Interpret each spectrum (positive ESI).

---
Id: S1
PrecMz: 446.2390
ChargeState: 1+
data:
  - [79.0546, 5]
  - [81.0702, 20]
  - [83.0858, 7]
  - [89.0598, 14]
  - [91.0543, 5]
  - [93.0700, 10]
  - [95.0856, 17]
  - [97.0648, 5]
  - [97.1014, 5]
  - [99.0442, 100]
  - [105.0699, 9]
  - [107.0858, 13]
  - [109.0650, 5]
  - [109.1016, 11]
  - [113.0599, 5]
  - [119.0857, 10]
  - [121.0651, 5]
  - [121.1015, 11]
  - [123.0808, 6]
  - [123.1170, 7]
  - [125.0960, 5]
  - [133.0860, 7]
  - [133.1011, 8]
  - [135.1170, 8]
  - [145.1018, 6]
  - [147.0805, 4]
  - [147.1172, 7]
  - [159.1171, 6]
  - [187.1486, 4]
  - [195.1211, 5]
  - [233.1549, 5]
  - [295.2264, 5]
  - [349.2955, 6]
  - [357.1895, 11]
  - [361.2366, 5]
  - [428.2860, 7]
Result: Peaks explained: 99.0442 C5H7O2+, 95.0856 C7H11+, 81.0702 C6H9+. C21H36NO9+; most likely C21H32O9 as [M+NH4]+. No structure assigned. (p = 0.71). Observed at 587 s.

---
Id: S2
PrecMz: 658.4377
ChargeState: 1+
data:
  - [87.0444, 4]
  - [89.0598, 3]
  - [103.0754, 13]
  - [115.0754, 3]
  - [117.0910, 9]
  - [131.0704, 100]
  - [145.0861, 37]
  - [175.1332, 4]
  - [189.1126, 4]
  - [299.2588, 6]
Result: Main product ions: 145.0861 C7H13O3+, 131.0704 C6H11O3+. C31H64NO13+; most likely C31H60O13 as [M+NH4]+. No structure assigned. (p = 0.85). Observed at 594 s.

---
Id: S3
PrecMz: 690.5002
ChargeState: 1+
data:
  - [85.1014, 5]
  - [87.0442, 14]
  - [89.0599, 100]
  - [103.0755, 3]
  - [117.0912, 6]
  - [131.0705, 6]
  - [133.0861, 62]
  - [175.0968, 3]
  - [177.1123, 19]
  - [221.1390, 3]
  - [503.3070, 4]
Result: Tentatively CCCCCCCCCOCCOCCOCCOCCOCCOCCOCCOCCOCCOCCOCCOCCO (C33H68O13, [M+NH4]+). (p = 0.51). Observed at 595 s.
Structure candidates for C33H68O13 [M+NH4]+, most likely first: CCCCCCCCCOCCOCCOCCOCCOCCOCCOCCOCCOCCOCCOCCOCCO (51%); other (49%)

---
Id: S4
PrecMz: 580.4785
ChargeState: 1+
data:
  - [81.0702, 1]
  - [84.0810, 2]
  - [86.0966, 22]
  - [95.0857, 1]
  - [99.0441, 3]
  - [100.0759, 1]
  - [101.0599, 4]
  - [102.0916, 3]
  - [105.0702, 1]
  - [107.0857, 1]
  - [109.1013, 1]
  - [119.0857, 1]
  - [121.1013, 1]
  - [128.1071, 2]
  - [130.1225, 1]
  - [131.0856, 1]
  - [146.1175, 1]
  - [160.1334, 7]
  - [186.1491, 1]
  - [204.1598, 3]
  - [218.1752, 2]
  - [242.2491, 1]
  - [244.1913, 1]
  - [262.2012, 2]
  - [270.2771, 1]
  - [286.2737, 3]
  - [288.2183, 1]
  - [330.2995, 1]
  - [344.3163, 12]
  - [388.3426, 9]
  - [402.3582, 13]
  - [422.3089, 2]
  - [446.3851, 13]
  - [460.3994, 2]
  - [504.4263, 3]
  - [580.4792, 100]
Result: Candidate ion formulas, none certain: C31H66NO8+ (94% of fragment height). Low-mass fragments fit 160.1334 C8H18NO2+, 102.0916 C5H12NO+, 101.0599 C5H9O2+, 99.0441 C5H7O2+, 86.0966 C5H12N+. Commonly read as 86.0966 (leucine or isoleucine immonium), though other structures fit. Observed at 593 s.

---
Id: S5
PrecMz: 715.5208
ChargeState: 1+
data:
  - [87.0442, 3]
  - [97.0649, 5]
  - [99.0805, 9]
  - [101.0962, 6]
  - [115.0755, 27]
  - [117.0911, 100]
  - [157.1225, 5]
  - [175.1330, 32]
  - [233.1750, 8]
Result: Tentatively PPG (12), CC(O)COC(C)COC(C)COC(C)COC(C)COC(C)COC(C)COC(C)COC(C)COC(C)COC(C)COC(C)CO (C36H74O13, [M+H]+). (p = 0.69). Observed at 592 s.
Structure candidates for C36H74O13 [M+H]+, most likely first: PPG (12), CC(O)COC(C)COC(C)COC(C)COC(C)COC(C)COC(C)COC(C)COC(C)COC(C)COC(C)COC(C)CO (69%); other (31%)

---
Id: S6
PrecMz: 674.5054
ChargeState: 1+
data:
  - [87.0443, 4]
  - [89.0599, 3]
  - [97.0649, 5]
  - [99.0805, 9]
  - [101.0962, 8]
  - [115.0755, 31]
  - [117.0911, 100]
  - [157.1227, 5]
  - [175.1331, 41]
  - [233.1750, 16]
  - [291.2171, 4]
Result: [M+NH4]+ of C33H68O12, probably PPG (11), CC(O)COC(C)COC(C)COC(C)COC(C)COC(C)COC(C)COC(C)COC(C)COC(C)COC(C)CO. (p = 0.71). Observed at 581 s.
Structure candidates for C33H68O12 [M+NH4]+, most likely first: PPG (11), CC(O)COC(C)COC(C)COC(C)COC(C)COC(C)COC(C)COC(C)COC(C)COC(C)COC(C)CO (71%); other (29%)

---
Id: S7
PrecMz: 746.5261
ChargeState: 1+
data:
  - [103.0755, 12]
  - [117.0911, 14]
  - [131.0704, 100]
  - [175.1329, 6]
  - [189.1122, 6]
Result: Assigned ions: 175.1329 C9H19O3+, 131.0704 C6H11O3+, 117.0911 C6H13O2+, 103.0755 C5H11O2+. C36H76NO14+; most likely C36H72O14 as [M+NH4]+. No structure assigned. (p = 0.74). Observed at 587 s.
Structure candidates for C36H72O14 [M+NH4]+, most likely first: CC(O)COC(C)COC(C)COC(C)COC(C)COC(C)COC(C)COC(C)COC(C)COC(C)COC(C)COC(C)C(=O)O (in silico) (10%); CC(O)COC(C)COC(C)COC(C)COC(C)COC(C)COC(C)COC(C)COC(C)COC(C)COC(C)COCCC(=O)O (5%); other (85%)

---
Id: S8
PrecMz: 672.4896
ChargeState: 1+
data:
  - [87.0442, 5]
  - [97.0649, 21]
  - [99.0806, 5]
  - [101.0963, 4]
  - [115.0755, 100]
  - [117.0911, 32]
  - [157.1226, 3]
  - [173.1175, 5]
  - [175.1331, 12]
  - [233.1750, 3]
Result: Main product ions: 175.1331 C9H19O3+, 117.0911 C6H13O2+, 115.0755 C6H11O2+, 97.0649 C6H9O+. C33H70NO12+; most likely C33H66O12 as [M+NH4]+. No structure assigned. (p = 0.85). Observed at 584 s.
Structure candidates for C33H66O12 [M+NH4]+, most likely first: CC(O)COC(C)COC(C)COC(C)COC(C)COC(C)COC(C)COC(C)COC(C)COC(C)COCC1CO1 (in silico) (13%); other (87%)

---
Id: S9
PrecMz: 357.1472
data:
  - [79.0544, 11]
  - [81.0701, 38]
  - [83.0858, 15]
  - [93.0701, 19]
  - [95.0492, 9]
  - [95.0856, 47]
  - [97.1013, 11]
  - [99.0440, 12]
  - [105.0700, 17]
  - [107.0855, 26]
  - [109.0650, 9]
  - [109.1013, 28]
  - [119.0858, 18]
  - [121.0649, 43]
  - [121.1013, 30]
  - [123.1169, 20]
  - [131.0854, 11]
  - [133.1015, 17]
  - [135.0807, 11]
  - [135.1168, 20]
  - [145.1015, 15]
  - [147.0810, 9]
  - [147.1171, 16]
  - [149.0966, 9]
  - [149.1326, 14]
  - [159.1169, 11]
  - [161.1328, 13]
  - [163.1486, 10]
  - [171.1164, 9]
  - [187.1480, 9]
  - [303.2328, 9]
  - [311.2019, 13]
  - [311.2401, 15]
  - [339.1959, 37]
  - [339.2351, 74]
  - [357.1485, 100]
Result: Low-mass fragments fit 121.1013 C9H13+, 121.0649 C8H9O+, 109.1013 C8H13+, 95.0856 C7H11+, 81.0701 C6H9+. Observed at 592 s.

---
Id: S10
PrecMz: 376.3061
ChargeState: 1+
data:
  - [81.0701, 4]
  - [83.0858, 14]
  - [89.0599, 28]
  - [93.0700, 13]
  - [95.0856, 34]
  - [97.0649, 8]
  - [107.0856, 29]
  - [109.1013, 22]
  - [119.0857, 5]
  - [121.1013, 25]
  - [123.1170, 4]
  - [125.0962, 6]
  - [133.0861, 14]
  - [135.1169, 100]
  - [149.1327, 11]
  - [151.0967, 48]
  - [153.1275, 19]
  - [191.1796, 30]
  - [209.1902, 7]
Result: Assigned ions: 191.1796 C14H23+, 151.0967 C6H15O4+, 135.1169 C10H15+, 95.0856 C7H11+. C20H42NO5+; most likely C20H38O5 as [M+NH4]+. No structure assigned. (p = 0.89). Observed at 582 s.

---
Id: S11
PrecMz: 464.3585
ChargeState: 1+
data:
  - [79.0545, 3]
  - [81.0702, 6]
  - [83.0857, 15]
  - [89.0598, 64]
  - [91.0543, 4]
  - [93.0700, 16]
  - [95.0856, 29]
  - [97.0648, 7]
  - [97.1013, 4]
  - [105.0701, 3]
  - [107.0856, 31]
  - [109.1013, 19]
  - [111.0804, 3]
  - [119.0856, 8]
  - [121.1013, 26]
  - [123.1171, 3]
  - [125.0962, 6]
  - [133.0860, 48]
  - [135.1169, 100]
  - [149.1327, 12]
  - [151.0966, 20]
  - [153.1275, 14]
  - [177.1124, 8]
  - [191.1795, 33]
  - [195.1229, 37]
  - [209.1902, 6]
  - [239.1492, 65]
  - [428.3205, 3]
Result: Ion formula probably C24H50NO7+. A better scan would help confirm this. (p = 0.85). Observed at 583 s.

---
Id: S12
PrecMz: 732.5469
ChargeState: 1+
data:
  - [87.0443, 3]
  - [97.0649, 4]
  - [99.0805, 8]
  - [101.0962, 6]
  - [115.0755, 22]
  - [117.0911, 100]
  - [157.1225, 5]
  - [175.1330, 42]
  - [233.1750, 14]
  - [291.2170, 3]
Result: [M+NH4]+ of C36H74O13, probably PPG (12), CC(O)COC(C)COC(C)COC(C)COC(C)COC(C)COC(C)COC(C)COC(C)COC(C)COC(C)COC(C)CO. (p = 0.89). Observed at 590 s.
Structure candidates for C36H74O13 [M+NH4]+, most likely first: PPG (12), CC(O)COC(C)COC(C)COC(C)COC(C)COC(C)COC(C)COC(C)COC(C)COC(C)COC(C)COC(C)CO (89%); other (11%)

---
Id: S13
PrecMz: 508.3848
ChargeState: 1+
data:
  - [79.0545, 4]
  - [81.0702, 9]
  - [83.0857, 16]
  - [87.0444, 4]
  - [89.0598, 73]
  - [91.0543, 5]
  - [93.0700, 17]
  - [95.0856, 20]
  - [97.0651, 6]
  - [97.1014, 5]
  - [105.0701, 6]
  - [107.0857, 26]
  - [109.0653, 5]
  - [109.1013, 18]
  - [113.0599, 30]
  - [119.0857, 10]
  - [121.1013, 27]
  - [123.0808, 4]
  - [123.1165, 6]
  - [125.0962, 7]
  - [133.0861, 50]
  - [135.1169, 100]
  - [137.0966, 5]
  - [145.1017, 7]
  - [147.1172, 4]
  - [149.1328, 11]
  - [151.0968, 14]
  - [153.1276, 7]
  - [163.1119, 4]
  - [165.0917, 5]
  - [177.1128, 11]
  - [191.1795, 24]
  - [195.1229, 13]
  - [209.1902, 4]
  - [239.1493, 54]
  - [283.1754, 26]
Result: Assigned ions: 283.1754 C12H27O7+, 239.1493 C10H23O6+, 135.1169 C10H15+, 121.1013 C9H13+, 113.0599 C6H9O2+, 89.0598 C4H9O2+. C26H54NO8+; most likely C26H50O8 as [M+NH4]+. No structure assigned. (p = 0.76). Observed at 585 s.

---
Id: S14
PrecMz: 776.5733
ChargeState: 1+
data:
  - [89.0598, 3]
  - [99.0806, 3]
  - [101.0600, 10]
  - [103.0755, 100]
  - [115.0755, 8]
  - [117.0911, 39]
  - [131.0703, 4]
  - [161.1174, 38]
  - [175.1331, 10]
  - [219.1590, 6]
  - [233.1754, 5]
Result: C38H82NO14+; most likely C38H78O14 as [M+NH4]+. No structure assigned. (p = 0.83). Observed at 588 s.
Structure candidates for C38H78O14 [M+NH4]+, most likely first: CC(O)COC(C)COC(C)COC(C)COC(C)COC(C)COC(C)COC(C)COC(C)COC(C)COC(C)COC(C)COCCO (in silico) (6%); CCOCC(O)COC(C)COC(C)COC(C)COC(C)COC(C)COC(C)COC(C)COC(C)COC(C)COC(C)COC(C)CO (6%); CC(CO)OCC(C)OCC(C)OCC(C)OCC(C)OCC(C)OCC(C)OCC(C)OCC(C)OCC(C)OCC(C)OCC(C)OCCO (in silico) (5%); other (83%)

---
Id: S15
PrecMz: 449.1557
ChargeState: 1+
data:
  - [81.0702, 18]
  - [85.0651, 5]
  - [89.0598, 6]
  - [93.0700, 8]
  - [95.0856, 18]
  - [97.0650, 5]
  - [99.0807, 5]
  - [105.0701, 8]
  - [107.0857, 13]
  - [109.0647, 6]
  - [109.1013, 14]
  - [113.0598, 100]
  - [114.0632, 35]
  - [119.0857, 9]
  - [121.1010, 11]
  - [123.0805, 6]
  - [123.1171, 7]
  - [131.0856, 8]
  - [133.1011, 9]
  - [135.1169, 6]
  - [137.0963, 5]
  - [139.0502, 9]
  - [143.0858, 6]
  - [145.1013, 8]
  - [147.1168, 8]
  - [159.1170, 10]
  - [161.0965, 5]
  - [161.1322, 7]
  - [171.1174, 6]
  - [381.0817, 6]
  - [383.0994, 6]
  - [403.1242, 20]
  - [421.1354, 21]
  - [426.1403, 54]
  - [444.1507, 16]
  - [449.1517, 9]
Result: Low-mass fragments fit 113.0598 C6H9O2+, 109.1013 C8H13+, 107.0857 C8H11+, 95.0856 C7H11+, 81.0702 C6H9+. Observed at 593 s.

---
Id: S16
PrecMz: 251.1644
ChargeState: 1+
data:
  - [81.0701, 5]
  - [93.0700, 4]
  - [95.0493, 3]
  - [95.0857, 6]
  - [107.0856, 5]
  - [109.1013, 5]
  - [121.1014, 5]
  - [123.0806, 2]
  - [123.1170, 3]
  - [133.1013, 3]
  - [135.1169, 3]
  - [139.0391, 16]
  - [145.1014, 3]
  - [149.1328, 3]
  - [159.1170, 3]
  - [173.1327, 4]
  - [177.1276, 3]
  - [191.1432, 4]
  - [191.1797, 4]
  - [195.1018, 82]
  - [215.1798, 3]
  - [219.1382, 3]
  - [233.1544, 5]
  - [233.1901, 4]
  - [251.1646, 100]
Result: C15H23O3+; most likely C15H22O3 as [M+H]+. No structure assigned. A better scan would help confirm this. (p = 0.79). Observed at 584 s.

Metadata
Source given for the study: environmental samples
Acquired on: Q Exactive
Material: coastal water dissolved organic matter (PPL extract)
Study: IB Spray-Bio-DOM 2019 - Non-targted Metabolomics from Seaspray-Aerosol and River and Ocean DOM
